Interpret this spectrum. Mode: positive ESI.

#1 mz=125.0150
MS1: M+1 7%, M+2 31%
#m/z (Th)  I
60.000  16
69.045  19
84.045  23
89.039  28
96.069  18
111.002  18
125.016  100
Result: Best ion formula, uncertain: C7H6Cl+. This scan alone may not settle the call. Retention time: 1421 s. Energy setting: 53.

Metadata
Sample origin: Rattus norvegicus
MS platform: Thermo Q Exactive Orbitrap
Time: 3 weeks treatment
Dose: 15 mg/kg/day
Treatment: fluoxetine
Material: serum
Health: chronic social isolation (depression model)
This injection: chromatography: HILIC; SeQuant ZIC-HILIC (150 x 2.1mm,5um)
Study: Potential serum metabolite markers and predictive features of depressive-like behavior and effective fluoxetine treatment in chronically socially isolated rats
